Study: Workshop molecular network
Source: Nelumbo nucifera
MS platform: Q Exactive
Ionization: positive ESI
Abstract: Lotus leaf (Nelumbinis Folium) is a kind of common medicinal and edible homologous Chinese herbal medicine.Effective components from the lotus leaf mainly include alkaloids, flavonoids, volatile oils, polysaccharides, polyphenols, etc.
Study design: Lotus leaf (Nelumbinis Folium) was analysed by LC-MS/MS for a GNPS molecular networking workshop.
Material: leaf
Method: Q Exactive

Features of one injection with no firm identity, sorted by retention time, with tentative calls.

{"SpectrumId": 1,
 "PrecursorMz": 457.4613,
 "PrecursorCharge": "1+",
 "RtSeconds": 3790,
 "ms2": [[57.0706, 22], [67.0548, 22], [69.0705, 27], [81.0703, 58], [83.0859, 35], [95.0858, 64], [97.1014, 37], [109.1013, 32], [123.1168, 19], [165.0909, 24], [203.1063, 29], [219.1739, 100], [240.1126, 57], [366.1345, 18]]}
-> Ion C29H61O3+, likely [M+H]+ of C29H60O3; structure open. Estimated probability 0.96.

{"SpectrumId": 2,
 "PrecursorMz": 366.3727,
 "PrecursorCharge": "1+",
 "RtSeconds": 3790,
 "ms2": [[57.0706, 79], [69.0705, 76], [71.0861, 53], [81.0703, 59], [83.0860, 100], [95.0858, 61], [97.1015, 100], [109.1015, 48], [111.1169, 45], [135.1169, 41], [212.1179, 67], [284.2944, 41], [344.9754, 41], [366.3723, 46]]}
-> Ion C24H48NO+, likely [M+H]+ of C24H47NO; structure open. Likely class: Fatty Acyls. Estimated probability 0.93.

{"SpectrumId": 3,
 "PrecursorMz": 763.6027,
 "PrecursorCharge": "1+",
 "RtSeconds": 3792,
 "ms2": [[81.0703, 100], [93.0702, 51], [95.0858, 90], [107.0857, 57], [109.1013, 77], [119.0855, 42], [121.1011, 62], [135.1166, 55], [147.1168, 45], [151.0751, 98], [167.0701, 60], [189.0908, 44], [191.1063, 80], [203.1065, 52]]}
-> Tentatively Di(2-ethylhexyl) adipate, CCCCC(CC)COC(=O)CCCCC(=O)OCC(CC)CCCC or a related isomer (C22H42O4, [2M+Na]+). Another ion of the same compound would help confirm this. Estimated probability 0.56.

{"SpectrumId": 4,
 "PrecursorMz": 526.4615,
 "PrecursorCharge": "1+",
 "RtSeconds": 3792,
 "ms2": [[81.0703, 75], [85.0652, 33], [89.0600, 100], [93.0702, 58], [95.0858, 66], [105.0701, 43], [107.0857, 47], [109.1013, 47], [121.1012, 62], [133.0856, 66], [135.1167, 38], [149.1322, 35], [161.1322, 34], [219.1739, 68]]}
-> Low-mass fragments fit 133.0856 C6H13O3+, 89.0600 C4H9O2+, 81.0703 C6H9+. Formula: undetermined. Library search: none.

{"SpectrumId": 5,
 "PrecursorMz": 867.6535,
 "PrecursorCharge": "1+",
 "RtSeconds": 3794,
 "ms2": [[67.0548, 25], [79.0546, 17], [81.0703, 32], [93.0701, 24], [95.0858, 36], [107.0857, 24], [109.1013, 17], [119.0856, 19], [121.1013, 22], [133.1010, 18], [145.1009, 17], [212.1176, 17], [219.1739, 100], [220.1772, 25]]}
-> Low-mass fragments fit 95.0858 C7H11+, 81.0703 C6H9+, 67.0548 C5H7+. Formula: undetermined. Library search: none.

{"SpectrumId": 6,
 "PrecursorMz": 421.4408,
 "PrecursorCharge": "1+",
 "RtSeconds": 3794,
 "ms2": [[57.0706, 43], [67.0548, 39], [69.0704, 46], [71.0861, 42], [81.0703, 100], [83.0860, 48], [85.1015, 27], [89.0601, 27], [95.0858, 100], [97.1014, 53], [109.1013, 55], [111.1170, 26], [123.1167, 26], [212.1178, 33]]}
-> Low-mass fragments fit 109.1013 C8H13+, 95.0858 C7H11+, 81.0703 C6H9+. Formula: undetermined. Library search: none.

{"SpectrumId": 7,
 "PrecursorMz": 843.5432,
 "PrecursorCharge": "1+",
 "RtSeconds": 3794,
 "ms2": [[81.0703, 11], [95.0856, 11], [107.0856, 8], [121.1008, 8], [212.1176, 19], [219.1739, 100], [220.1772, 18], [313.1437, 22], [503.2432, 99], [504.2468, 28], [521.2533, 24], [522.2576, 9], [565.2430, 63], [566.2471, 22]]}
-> Low-mass fragments fit 107.0856 C8H11+, 95.0856 C7H11+, 81.0703 C6H9+. Formula: undetermined. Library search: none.

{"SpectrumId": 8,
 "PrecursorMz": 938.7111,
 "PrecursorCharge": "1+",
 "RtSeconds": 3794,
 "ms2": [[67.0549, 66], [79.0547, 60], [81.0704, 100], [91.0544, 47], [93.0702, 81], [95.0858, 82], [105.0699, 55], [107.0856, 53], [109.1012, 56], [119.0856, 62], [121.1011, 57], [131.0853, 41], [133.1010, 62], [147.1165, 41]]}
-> Low-mass fragments fit 95.0858 C7H11+, 93.0702 C7H9+, 81.0704 C6H9+. Formula: undetermined. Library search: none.

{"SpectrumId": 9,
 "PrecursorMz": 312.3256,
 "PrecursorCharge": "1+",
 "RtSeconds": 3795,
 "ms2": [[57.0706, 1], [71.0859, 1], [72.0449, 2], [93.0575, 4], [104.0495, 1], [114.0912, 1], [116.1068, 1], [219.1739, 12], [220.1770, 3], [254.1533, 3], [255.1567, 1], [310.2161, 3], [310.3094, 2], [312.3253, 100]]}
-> Assigned ions: 116.1068 C6H14NO+, 72.0449 C3H6NO+, 71.0859 C5H11+, 57.0706 C4H9+. Ion C20H42NO+, likely [M+H]+ of C20H41NO; structure open.

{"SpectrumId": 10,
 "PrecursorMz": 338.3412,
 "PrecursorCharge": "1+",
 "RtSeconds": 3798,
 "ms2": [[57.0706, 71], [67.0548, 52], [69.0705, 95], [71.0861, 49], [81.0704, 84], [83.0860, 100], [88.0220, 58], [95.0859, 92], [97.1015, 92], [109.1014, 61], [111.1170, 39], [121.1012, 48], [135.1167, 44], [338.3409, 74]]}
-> Fragment formulas: 97.1015 C7H13+, 95.0859 C7H11+, 83.0860 C6H11+, 81.0704 C6H9+, 69.0705 C5H9+, 57.0706 C4H9+. Ion C22H44NO+, likely [M+H]+ of C22H43NO; structure open. Likely class: Fatty Acyls. Estimated probability 0.92.

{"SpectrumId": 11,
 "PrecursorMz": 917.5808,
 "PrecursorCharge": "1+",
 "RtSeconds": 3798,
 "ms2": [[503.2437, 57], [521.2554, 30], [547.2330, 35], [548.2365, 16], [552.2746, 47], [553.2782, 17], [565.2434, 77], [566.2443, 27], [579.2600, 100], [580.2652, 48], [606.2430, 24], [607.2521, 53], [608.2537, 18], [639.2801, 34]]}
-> Formula: undetermined. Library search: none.

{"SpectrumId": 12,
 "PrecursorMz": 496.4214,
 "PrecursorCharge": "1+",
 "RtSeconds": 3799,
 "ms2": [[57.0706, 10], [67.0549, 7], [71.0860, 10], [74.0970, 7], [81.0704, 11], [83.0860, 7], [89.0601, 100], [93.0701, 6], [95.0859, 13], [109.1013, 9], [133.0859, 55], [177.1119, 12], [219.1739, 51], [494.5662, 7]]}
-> Low-mass fragments fit 133.0859 C6H13O3+, 95.0859 C7H11+, 89.0601 C4H9O2+. Formula: undetermined. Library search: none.

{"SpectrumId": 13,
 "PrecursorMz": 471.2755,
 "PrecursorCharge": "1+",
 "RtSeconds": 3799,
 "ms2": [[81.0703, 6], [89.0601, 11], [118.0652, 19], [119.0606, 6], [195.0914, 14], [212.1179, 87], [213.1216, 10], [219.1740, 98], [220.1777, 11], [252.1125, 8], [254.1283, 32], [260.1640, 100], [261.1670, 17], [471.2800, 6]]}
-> Low-mass fragments fit 119.0606 C7H7N2+, 118.0652 C8H8N+, 89.0601 C4H9O2+. Formula: undetermined. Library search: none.

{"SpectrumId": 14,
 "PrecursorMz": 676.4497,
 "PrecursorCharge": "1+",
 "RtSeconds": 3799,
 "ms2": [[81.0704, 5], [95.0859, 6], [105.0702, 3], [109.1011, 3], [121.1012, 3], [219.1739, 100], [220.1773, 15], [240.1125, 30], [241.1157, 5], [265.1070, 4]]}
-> Low-mass fragments fit 95.0859 C7H11+, 81.0704 C6H9+. Formula: undetermined. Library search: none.

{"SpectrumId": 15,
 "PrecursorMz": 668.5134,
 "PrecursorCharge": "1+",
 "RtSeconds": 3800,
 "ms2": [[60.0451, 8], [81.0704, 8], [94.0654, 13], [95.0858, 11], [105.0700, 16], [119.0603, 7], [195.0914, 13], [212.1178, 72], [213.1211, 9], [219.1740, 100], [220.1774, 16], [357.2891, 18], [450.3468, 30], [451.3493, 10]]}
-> Low-mass fragments fit 105.0700 C8H9+, 95.0858 C7H11+, 94.0654 C6H8N+. Formula: undetermined. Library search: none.

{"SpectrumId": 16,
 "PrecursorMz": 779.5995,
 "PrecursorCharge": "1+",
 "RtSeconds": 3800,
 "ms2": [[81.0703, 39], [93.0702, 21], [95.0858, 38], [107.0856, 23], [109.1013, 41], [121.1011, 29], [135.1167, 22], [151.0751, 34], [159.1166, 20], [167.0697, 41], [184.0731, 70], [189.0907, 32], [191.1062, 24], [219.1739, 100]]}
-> Low-mass fragments fit 109.1013 C8H13+, 95.0858 C7H11+, 81.0703 C6H9+. Formula: undetermined. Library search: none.

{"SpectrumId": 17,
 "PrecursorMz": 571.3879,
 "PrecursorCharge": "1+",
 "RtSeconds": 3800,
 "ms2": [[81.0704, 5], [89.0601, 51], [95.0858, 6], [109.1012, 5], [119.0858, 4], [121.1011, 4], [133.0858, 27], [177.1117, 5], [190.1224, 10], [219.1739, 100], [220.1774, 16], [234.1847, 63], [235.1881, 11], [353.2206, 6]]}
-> Low-mass fragments fit 133.0858 C6H13O3+, 95.0858 C7H11+, 89.0601 C4H9O2+. Formula: undetermined. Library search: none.

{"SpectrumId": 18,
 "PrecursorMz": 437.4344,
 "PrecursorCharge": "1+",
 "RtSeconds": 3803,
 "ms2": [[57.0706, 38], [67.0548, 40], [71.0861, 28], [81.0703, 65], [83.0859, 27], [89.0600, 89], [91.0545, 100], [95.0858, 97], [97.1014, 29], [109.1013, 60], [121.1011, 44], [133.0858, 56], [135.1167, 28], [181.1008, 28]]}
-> Low-mass fragments fit 95.0858 C7H11+, 91.0545 C7H7+, 89.0600 C4H9O2+. Formula: undetermined. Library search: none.

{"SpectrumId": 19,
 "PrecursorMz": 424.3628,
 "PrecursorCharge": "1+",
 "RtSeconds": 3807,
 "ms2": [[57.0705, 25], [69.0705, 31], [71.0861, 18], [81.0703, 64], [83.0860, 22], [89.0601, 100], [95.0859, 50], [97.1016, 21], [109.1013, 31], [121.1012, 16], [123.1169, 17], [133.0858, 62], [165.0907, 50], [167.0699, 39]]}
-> Likely Laureth-5, CCCCCCCCCCCCOCCOCCOCCOCCOCCO or a close isomer (C22H46O6, [M+NH4]+). Estimated probability 0.71.
Structure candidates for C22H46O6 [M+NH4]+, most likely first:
- Laureth-5, CCCCCCCCCCCCOCCOCCOCCOCCOCCO: 0.09
- CCCCCCCCCCC(C)OCCOCCOCCOCCOCCO: 0.08
- CCCCCCCCCC(CC)OCCOCCOCCOCCOCCO: 0.05
- none of these: 0.78

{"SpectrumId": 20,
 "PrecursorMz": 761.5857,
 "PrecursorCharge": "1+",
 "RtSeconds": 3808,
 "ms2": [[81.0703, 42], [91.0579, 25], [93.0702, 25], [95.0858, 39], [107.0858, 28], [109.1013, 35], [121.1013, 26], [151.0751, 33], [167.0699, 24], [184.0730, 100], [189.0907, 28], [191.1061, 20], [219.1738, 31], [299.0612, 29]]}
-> Low-mass fragments fit 109.1013 C8H13+, 95.0858 C7H11+, 81.0703 C6H9+. Formula: undetermined. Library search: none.

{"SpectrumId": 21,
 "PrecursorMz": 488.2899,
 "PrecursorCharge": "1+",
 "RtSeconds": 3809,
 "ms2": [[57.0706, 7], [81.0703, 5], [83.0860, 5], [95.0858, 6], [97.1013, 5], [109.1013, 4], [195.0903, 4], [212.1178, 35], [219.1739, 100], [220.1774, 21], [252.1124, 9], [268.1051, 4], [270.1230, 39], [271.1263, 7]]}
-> Low-mass fragments fit 95.0858 C7H11+, 81.0703 C6H9+. Formula: undetermined. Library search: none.

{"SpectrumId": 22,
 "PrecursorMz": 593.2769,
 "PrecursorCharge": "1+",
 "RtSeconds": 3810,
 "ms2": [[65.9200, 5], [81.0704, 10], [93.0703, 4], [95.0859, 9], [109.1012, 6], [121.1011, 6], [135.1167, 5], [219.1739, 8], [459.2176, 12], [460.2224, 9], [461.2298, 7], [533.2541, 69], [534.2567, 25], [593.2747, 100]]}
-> Low-mass fragments fit 109.1012 C8H13+, 95.0859 C7H11+, 81.0704 C6H9+. Formula: undetermined. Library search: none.

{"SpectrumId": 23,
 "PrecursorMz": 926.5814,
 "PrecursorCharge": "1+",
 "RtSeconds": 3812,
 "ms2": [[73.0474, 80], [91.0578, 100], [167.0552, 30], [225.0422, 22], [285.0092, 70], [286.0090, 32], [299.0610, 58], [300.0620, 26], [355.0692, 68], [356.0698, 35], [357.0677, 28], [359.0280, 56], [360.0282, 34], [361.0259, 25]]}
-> Likely siloxane background ion. Estimated probability 0.95.

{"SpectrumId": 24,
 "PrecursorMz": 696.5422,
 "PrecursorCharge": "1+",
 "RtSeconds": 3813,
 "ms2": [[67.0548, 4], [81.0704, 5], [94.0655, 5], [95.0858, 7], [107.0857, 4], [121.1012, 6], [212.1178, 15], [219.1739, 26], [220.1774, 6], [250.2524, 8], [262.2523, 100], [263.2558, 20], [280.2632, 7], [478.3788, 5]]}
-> A weak lead: HexCer 34:3;O2, C40H73NO8, [M+H]+. This spectrum alone may not be enough to confirm it. Estimated probability 0.53.

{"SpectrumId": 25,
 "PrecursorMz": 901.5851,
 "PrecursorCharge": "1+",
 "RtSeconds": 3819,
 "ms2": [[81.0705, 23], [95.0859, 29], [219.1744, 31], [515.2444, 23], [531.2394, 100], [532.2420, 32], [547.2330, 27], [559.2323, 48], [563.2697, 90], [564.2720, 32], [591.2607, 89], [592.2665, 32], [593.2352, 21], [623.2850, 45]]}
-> Low-mass fragments fit 95.0859 C7H11+. Formula: undetermined. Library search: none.

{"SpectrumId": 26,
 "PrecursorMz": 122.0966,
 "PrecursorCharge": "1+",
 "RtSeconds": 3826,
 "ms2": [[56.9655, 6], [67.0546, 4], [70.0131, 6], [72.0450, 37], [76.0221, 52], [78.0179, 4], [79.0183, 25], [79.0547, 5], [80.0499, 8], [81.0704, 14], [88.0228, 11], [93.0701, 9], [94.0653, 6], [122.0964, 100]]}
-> Mass differences fit C2H4 to 94.0653, C3H6 to 80.0499. Tentative composition C8H12N+. This spectrum alone may not be enough to confirm it.

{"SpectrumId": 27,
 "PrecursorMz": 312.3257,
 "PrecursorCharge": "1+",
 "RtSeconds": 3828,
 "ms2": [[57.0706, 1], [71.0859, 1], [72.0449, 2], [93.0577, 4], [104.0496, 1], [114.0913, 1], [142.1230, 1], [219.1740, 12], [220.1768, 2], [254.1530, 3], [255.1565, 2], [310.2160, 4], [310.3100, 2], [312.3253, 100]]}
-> Ion C20H42NO+, likely [M+H]+ of C20H41NO; structure open.

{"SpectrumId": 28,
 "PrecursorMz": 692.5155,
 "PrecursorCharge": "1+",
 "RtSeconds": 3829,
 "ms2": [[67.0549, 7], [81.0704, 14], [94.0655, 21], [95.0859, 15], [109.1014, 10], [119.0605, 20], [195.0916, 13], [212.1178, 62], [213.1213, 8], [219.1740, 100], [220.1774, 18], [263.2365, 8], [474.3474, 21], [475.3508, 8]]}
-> Low-mass fragments fit 119.0605 C7H7N2+, 95.0859 C7H11+, 94.0655 C6H8N+. Formula: undetermined. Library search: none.

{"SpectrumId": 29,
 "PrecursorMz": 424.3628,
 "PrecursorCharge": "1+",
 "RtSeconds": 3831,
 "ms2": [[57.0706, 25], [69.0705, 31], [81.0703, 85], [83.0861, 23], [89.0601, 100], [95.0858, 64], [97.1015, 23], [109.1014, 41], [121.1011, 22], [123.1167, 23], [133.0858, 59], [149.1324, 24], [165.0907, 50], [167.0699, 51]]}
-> Likely Laureth-5, CCCCCCCCCCCCOCCOCCOCCOCCOCCO or a close isomer (C22H46O6, [M+NH4]+). Estimated probability 0.72.
Structure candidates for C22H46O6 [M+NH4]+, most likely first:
- Laureth-5, CCCCCCCCCCCCOCCOCCOCCOCCOCCO: 0.25
- CCCCCCC(C)CCCCOCCOCCOCCOCCOCCO: 0.03
- CCCCCCCCC(C)CCOCCOCCOCCOCCOCCO: 0.03
- none of these: 0.69
